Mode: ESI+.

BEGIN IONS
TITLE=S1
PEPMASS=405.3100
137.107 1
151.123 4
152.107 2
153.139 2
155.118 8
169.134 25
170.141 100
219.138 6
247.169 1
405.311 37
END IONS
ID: Ion formula probably C24H41N2O3+. This scan alone may not settle the call. Elutes at 817 s.
Annotated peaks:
155.118 = C8H15N2O+
169.134 = C9H17N2O+
219.138 = C14H19O2+
405.311 = precursor

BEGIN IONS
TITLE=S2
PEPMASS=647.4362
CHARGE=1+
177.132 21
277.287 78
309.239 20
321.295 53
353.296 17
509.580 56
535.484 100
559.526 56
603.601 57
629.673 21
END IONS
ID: Composition C34H63O11+; not identified further. This scan alone may not settle the call. Much of the strong signal is not assigned to this ion. Elutes at 837 s.

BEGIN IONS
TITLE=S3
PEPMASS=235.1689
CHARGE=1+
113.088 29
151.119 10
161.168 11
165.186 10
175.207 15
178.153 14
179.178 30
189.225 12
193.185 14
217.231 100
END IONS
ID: Ion formula probably C15H23O2+. This scan alone may not settle the call. Much of the strong signal is not assigned to this ion. Elutes at 807 s.

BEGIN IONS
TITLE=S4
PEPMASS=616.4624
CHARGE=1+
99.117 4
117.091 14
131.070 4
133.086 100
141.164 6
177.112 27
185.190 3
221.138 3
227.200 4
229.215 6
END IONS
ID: [M+NH4]+ of C30H62O11; a weak lead is CCCCCCCCCCOCCOCCOCCOCCOCCOCCOCCOCCOCCOCCO or something close to it. Elutes at 833 s.
Chance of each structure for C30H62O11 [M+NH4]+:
CCCCCCCCCCOCCOCCOCCOCCOCCOCCOCCOCCOCCOCCO 59%
other 41%
Annotated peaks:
117.091 = C6H13O2+
133.086 = C6H13O3+
141.164 = C10H21+
177.112 = C8H17O4+
227.200 = C14H27O2+
229.215 = C14H29O2+

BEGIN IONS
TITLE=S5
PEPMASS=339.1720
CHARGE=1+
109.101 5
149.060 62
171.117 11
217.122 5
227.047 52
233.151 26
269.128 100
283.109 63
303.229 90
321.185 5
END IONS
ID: Mass differences fit C4H8 to 283.109. Fragments with one fitting formula: 171.117 C13H15+. Elutes at 866 s.

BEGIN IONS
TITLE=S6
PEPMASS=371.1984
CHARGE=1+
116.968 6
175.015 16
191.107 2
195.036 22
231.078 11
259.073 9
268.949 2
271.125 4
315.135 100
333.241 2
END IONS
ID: Mass differences fit C4H8 to 315.135. Tentative formulas, best first: C19H32O5P+ (80% of fragment height). Elutes at 804 s.

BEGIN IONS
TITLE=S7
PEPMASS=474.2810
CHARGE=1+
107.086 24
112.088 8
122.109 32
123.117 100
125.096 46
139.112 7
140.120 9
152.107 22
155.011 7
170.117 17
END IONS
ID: Fragments with one fitting formula: 123.117 C9H15+, 107.086 C8H11+. Tentative formulas, best first: C25H41NNaO6+ (100% of fragment height). Elutes at 871 s.

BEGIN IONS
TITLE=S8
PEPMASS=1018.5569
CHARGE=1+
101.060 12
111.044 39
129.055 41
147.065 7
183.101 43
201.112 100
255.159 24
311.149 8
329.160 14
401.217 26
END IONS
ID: C50H84NO20+; most likely C50H80O20 as [M+NH4]+. No structure assigned. Elutes at 798 s.
Chance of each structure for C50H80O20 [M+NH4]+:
O=C1CCCCC(=O)OCCCCOC(=O)CCCCC(=O)OCCCCOC(=O)CCCCC(=O)OCCCCOC(=O)CCCCC(=O)OCCCCOC(=O)CCCCC(=O)OCCCCO1 25%
other 75%
Annotated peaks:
101.060 = C5H9O2+
111.044 = C6H7O2+
129.055 = C6H9O3+
147.065 = C6H11O4+
183.101 = C10H15O3+
201.112 = C10H17O4+
255.159 = C14H23O4+
311.149 = C16H23O6+
329.160 = C16H25O7+
401.217 = C20H33O8+

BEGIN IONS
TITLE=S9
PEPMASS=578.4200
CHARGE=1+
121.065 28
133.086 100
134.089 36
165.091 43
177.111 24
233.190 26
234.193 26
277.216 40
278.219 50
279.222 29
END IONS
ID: Unassigned. Elutes at 859 s.

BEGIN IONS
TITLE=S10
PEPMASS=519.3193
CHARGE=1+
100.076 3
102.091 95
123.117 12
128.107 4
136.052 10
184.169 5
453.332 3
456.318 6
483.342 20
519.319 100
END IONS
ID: Mass differences fit HCl to 483.342. Fragments with one fitting formula: 123.117 C9H15+. Elutes at 802 s.

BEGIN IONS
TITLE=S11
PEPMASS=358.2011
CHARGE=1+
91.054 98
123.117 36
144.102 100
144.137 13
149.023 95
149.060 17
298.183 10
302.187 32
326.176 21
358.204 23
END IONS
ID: Ion formula probably C21H28NO4+. Elutes at 811 s.
Annotated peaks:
91.054 = C7H7+
123.117 = C9H15+
144.102 = C7H14NO2+
144.137 = C8H18NO+
149.023 = C8H5O3+
149.060 = C9H9O2+
302.187 = C19H26O3+•
326.176 = C20H24NO3+ (CH4O lost)
358.204 = precursor

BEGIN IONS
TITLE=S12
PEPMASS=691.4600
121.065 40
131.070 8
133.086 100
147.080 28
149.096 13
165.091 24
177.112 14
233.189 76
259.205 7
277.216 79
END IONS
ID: C36H67O12+; most likely C36H66O12 as [M+H]+. No structure assigned. Elutes at 828 s.
Chance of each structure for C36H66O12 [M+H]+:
Octoxynol-11, CC(C)(C)CC(C)(C)c1ccc(OCCOCCOCCOCCOCCOCCOCCOCCOCCOCCOCCO)cc1 30%
CCCCCCCCc1ccc(OCCOCCOCCOCCOCCOCCOCCOCCOCCOCCOCCO)cc1 16%
other 54%
Annotated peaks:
121.065 = C8H9O+
131.070 = C6H11O3+
133.086 = C6H13O3+
147.080 = C10H11O+
149.096 = C10H13O+
165.091 = C10H13O2+
177.112 = C8H17O4+
233.189 = C16H25O+
259.205 = C18H27O+
277.216 = C18H29O2+

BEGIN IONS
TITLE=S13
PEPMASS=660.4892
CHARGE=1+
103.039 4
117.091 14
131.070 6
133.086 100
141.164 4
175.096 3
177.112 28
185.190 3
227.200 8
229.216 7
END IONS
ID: [M+NH4]+ of C32H66O12; a weak lead is CCCCCCCCCCOCCOCCOCCOCCOCCOCCOCCOCCOCCOCCOCCO or something close to it. Elutes at 826 s.
Chance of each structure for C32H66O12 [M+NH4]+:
CCCCCCCCCCOCCOCCOCCOCCOCCOCCOCCOCCOCCOCCOCCO 66%
CC(C)CCCCCCCOCCOCCOCCOCCOCCOCCOCCOCCOCCOCCOCCO 3%
other 31%
Annotated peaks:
117.091 = C6H13O2+
131.070 = C6H11O3+
133.086 = C6H13O3+
177.112 = C8H17O4+
227.200 = C14H27O2+
229.216 = C14H29O2+

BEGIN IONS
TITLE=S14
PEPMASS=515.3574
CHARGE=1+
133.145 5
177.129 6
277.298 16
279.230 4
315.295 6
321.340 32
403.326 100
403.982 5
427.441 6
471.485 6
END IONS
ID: Composition C28H51O8+; not identified further. This scan alone may not settle the call. Elutes at 877 s.

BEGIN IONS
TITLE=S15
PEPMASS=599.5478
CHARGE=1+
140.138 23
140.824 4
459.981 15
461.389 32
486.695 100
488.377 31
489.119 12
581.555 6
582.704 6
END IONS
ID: Reads as inorganic or metal-containing ion. This scan alone may not settle the call. Elutes at 801 s.

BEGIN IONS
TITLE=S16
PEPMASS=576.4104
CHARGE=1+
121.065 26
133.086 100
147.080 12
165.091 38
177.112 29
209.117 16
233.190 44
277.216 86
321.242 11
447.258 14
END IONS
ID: Tentatively Anapoe-X-114, CC(C)(C)CC(C)(C)c1ccc(OCCOCCOCCOCCOCCOCCOCCOCCO)cc1 (C30H54O9, [M+NH4]+). Elutes at 857 s.
Chance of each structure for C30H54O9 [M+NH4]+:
Anapoe-X-114, CC(C)(C)CC(C)(C)c1ccc(OCCOCCOCCOCCOCCOCCOCCOCCO)cc1 61%
other 39%
Annotated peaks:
121.065 = C8H9O+
133.086 = C6H13O3+
147.080 = C10H11O+
165.091 = C10H13O2+
177.112 = C8H17O4+
209.117 = C12H17O3+
233.190 = C16H25O+
277.216 = C18H29O2+
447.258 = C22H39O9+

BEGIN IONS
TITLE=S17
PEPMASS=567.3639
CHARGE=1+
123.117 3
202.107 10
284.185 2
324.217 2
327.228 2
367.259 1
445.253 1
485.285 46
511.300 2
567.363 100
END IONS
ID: C30H51N2O8+; most likely C30H50N2O8 as [M+H]+. No structure assigned. Elutes at 858 s.
Annotated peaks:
123.117 = C9H15+
202.107 = C9H16NO4+
485.285 = C24H41N2O8+ (C6H10 lost)
567.363 = precursor

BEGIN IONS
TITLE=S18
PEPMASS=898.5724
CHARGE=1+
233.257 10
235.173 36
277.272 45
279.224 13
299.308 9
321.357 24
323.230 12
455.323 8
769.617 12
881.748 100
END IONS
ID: Composition C44H84NO17+; not identified further. This scan alone may not settle the call. Much of the strong signal is not assigned to this ion. Elutes at 870 s.

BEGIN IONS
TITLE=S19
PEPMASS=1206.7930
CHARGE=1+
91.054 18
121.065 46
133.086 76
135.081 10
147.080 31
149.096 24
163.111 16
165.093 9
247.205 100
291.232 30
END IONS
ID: Fragments with one fitting formula: 91.054 C7H7+. Often a marker: 91.054 (benzyl or tropylium); isomers are possible. Elutes at 860 s.

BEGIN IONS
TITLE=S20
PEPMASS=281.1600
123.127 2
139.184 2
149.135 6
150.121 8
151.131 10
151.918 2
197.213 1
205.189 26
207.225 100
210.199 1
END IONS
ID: Ion formula probably C13H21N4O3+. Much of the strong signal is not assigned to this ion. Elutes at 879 s.

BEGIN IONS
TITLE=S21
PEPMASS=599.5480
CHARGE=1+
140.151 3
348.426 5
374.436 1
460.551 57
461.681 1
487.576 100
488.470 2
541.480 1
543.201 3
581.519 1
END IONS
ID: Composition C35H67N8+; not identified further. This scan alone may not settle the call. Much of the strong signal is not assigned to this ion. Elutes at 865 s.

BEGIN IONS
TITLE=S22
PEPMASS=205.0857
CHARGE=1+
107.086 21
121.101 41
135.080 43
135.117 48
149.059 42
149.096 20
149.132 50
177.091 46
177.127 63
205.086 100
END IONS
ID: Ion formula probably C12H13O3+. Elutes at 813 s.

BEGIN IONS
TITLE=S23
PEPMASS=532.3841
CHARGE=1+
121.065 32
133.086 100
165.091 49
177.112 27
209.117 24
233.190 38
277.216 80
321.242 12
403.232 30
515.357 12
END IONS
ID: [M+NH4]+ of C28H50O8, probably CC(C)(C)CC(C)(C)c1ccc(OCCOCCOCCOCCOCCOCCOCCO)cc1. Elutes at 873 s.
Chance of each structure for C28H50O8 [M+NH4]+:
CC(C)(C)CC(C)(C)c1ccc(OCCOCCOCCOCCOCCOCCOCCO)cc1 74%
other 26%
Annotated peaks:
121.065 = C8H9O+
165.091 = C10H13O2+
209.117 = C12H17O3+
233.190 = C16H25O+
277.216 = C18H29O2+
403.232 = C20H35O8+
515.357 = C28H51O8+ (NH3 lost)

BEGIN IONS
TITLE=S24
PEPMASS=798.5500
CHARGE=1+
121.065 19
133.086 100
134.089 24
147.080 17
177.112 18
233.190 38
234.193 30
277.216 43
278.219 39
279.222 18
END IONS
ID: Ion formula probably C40H78NO14+. The selected precursor is its M+2 isotope peak. Elutes at 801 s.

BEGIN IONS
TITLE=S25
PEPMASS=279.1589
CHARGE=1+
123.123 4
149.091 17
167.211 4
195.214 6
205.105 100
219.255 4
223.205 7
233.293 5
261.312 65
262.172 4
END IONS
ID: Composition C16H23O4+; not identified further. This scan alone may not settle the call. Much of the strong signal is not assigned to this ion. Elutes at 808 s.

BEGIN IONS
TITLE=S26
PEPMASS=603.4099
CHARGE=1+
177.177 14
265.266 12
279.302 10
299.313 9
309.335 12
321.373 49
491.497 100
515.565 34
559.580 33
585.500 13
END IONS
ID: Composition C32H59O10+; not identified further. This scan alone may not settle the call. Much of the strong signal is not assigned to this ion. Elutes at 849 s.

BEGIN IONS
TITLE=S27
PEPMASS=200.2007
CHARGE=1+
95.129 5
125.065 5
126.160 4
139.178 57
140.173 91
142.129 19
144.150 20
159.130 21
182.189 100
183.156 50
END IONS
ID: Composition C12H26NO+; not identified further. Much of the strong signal is not assigned to this ion. Elutes at 837 s.

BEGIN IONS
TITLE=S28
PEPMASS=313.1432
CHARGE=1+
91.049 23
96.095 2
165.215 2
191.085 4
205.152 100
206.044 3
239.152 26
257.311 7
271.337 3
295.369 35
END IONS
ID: Composition C19H21O4+; not identified further. This scan alone may not settle the call. Much of the strong signal is not assigned to this ion. Elutes at 810 s.

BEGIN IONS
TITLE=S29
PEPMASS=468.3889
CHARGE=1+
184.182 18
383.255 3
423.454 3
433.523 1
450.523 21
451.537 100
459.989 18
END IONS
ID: Ion formula probably C24H54NO7+. This scan alone may not settle the call. Much of the strong signal is not assigned to this ion. Elutes at 841 s.

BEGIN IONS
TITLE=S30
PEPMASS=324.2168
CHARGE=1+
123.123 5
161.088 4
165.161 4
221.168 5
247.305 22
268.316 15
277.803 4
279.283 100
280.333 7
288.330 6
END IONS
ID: Ion formula probably C18H30NO4+. Much of the strong signal is not assigned to this ion. Elutes at 851 s.

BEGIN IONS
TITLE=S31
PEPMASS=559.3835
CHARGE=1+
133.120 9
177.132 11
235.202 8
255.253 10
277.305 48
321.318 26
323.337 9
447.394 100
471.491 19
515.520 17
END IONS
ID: Composition C30H55O9+; not identified further. This scan alone may not settle the call. Much of the strong signal is not assigned to this ion. Elutes at 864 s.

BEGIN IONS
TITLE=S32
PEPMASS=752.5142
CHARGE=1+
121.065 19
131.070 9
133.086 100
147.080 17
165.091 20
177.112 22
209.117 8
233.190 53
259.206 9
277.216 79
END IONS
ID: [M+NH4]+ of C38H70O13; a weak lead is CC(C)(C)CC(C)(C)c1ccc(OCCOCCOCCOCCOCCOCCOCCOCCOCCOCCOCCOCCO)cc1 or something close to it. Elutes at 806 s.
Chance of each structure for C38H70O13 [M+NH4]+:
CC(C)(C)CC(C)(C)c1ccc(OCCOCCOCCOCCOCCOCCOCCOCCOCCOCCOCCOCCO)cc1 42%
CCCCCCCCc1ccc(OCCOCCOCCOCCOCCOCCOCCOCCOCCOCCOCCOCCO)cc1 17%
other 41%
Annotated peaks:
121.065 = C8H9O+
131.070 = C6H11O3+
133.086 = C6H13O3+
147.080 = C10H11O+
165.091 = C10H13O2+
177.112 = C8H17O4+
209.117 = C12H17O3+
233.190 = C16H25O+
259.206 = C18H27O+
277.216 = C18H29O2+

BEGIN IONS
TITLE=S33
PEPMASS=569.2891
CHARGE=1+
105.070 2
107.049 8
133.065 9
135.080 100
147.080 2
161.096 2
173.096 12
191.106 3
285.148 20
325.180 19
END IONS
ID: [M+H]+ of C36H40O6; a weak lead is CC(C)(c1ccc(O)cc1)c1ccc(OCC(O)COc2ccc(C(C)(C)c3ccc(OCC4CO4)cc3)cc2)cc1 or something close to it. Likely class: Benzene and substituted derivatives. Elutes at 796 s.
Chance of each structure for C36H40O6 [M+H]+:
CC1(C)c2ccc(cc2)OCC(O)COc2ccc(cc2)C(C)(C)c2ccc(cc2)OCC(O)COc2ccc1cc2 30%
CC(C)(c1ccc(O)cc1)c1ccc(OCC(O)COc2ccc(C(C)(C)c3ccc(OCC4CO4)cc3)cc2)cc1 25%
other 45%
Annotated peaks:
107.049 = C7H7O+
133.065 = C9H9O+
135.080 = C9H11O+
173.096 = C12H13O+
285.148 = C18H21O3+
325.180 = C21H25O3+

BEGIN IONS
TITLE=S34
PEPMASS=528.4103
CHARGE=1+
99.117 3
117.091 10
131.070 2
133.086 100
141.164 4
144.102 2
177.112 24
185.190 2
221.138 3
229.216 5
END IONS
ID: [M+NH4]+ of C26H54O9; a weak lead is CCCCCCCCCCOCCOCCOCCOCCOCCOCCOCCOCCO or something close to it. Elutes at 856 s.
Chance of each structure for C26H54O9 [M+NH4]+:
CCCCCCCCCCOCCOCCOCCOCCOCCOCCOCCOCCO 53%
CC(C)CCCCCCCOCCOCCOCCOCCOCCOCCOCCOCCO 4%
other 43%
Annotated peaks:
117.091 = C6H13O2+
133.086 = C6H13O3+
141.164 = C10H21+
177.112 = C8H17O4+
229.216 = C14H29O2+

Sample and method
Organism: Homo sapiens
MS platform: LTQ Orbitrap Velos
Run details: treatment: mock infection; time: 48 h; material: primary human airway epithelial cells; method: lipidomics LC-MS/MS positive mode, HSS T3 column, LTQ Orbitrap Velos
Dataset: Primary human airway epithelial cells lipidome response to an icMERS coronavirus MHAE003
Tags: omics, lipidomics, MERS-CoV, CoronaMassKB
